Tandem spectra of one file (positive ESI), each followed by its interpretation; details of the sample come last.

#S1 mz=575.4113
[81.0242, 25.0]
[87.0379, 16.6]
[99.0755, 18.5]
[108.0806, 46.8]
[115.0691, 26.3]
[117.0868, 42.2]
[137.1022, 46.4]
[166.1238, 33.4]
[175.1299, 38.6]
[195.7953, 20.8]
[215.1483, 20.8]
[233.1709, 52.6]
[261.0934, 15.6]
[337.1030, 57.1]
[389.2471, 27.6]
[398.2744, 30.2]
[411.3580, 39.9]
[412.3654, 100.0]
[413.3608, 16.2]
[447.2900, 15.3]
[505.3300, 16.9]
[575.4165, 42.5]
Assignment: Precursor loses C6H10O5 to 413.3608. Small ions: 108.0806 C7H10N+. RT 403 s.

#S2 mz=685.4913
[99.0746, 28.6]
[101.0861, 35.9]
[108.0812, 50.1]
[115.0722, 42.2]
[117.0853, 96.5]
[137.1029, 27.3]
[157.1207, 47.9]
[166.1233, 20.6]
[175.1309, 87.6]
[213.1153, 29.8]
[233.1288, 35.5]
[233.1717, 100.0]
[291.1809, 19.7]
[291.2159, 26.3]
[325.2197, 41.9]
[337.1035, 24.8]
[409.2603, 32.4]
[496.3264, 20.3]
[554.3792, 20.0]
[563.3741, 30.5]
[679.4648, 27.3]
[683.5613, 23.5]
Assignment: Small ions: 166.1233 C10H16NO+, 108.0812 C7H10N+. RT 375 s.

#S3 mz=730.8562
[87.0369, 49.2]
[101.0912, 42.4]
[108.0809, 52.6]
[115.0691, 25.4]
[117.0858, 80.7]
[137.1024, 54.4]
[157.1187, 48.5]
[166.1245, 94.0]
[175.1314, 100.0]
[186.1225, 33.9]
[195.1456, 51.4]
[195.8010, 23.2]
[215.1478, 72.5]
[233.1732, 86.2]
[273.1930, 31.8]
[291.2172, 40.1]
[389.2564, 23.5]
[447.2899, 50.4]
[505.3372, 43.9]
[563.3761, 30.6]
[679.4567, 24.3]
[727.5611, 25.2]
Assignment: Small ions: 108.0809 C7H10N+. RT 367 s.

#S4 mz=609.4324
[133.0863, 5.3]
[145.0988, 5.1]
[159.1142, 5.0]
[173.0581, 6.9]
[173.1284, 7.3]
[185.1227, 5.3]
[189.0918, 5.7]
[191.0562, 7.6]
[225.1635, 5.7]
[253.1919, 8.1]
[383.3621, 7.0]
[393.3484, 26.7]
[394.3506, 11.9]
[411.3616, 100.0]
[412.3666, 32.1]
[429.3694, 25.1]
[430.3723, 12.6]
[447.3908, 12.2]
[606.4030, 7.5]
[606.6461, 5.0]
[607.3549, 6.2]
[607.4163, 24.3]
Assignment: Tentative composition C35H61O8+. RT 321 s.
Assigned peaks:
m/z 145.0988 C11H13+
m/z 173.0581 C11H9O2+
m/z 189.0918 C12H13O2+
m/z 225.1635 C17H21+
m/z 253.1919 C19H25+
m/z 383.3621 C28H47+
m/z 411.3616 C29H47O+
m/z 429.3694 C29H49O2+

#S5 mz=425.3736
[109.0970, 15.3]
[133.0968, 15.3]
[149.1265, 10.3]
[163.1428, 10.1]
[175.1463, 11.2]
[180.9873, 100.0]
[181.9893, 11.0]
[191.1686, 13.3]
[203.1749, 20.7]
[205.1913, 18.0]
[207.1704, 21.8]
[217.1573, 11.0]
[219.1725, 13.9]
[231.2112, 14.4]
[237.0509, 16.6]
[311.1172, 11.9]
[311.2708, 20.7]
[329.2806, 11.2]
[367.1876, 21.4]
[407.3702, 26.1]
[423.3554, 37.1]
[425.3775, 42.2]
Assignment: The ion is C30H49O+. This scan alone may not settle the call. Some main peaks are unassigned, so the spectrum may be mixed. RT 404 s.

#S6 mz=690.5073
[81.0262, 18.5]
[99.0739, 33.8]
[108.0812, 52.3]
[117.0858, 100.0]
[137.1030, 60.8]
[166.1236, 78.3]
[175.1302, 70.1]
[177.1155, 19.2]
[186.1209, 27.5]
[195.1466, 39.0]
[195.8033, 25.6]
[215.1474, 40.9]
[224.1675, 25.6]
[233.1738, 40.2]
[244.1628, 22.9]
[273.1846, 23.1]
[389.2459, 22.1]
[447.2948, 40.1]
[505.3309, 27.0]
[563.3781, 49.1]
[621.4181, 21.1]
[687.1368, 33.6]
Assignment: Small ions: 166.1236 C10H16NO+, 108.0812 C7H10N+. RT 398 s.

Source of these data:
Organism: Homo sapiens
MS platform: maXis
Clinical group: healthy
Material: skin
Dataset: DrugMetabolism
